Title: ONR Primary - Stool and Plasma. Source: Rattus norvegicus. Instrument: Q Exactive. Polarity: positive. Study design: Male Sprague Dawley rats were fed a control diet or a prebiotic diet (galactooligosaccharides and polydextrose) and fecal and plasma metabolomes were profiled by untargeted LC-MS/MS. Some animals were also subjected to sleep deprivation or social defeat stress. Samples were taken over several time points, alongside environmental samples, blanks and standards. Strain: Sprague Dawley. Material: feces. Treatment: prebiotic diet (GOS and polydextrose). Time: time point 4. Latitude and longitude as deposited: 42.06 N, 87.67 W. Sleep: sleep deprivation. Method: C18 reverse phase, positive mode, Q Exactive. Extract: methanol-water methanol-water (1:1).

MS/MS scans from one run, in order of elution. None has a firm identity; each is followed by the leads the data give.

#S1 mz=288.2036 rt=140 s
abundant [> 30 %]:
70.0659 [C4H8N+] / 175.1192 [C6H15N4O2+] / 288.2035 [C12H26N5O3+ precursor]
less abundant [5–30 %]:
55.9184 / 57.0285 / 60.0568 / 79.1071 / 84.0812 [C5H10N+] / 86.0971 [C5H12N+] / 90.9772 / 112.0873 [C5H10N3+] / 271.1764 [C12H23N4O3+ (NH3 lost)]
Result: [M+H]+ of C12H25N5O3; a weak lead is CCC(C)C(NC(=O)C(N)CCCN=C(N)N)C(=O)O or something close to it. Class: Carboxylic acids and derivatives.
Ranked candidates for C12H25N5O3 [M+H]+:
  Arginylleucine, CC(C)CC(NC(=O)C(N)CCCNC(=N)N)C(=O)O (0.23)
  CCC(C)C(NC(=O)C(N)CCCN=C(N)N)C(=O)O (0.03)
  something else (0.74)

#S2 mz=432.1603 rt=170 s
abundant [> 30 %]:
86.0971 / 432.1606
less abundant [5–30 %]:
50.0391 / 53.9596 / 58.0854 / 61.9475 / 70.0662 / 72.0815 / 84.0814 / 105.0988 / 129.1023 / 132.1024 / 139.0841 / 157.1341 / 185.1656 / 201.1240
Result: Small ions: 157.1341 C8H17N2O+, 132.1024 C6H14NO2+, 86.0971 C5H12N+, 84.0814 C5H10N+, 72.0815 C4H10N+. Possible markers: 86.0971 (leucine or isoleucine immonium). Tentative formulas, best first: C17H26N3O10+, score 0.23. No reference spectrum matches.

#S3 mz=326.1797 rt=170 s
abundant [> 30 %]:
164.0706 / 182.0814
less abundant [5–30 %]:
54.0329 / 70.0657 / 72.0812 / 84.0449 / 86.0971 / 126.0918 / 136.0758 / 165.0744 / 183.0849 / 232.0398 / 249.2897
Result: Small ions: 126.0918 C7H12NO+, 86.0971 C5H12N+, 84.0449 C4H6NO+, 72.0812 C4H10N+, 70.0657 C4H8N+. Tentative formulas, best first: C17H28NO3S+, score 0.31; C13H28NO8+, score 0.09. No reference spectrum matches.

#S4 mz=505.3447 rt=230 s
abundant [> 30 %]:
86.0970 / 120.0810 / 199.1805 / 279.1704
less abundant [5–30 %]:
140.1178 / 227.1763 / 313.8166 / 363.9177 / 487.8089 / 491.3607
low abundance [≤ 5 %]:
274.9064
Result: Small ions: 140.1178 C7H14N3+, 120.0810 C8H10N+, 86.0970 C5H12N+. Possible markers: 120.0810 (phenylalanine immonium), 86.0970 (leucine or isoleucine immonium). Tentative formulas, best first: C29H49N2O3S+, score 0.09. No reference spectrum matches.

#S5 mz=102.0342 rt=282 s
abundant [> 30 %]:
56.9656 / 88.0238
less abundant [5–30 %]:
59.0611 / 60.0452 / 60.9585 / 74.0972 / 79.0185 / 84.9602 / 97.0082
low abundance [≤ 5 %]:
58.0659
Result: Formula: undetermined. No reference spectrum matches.
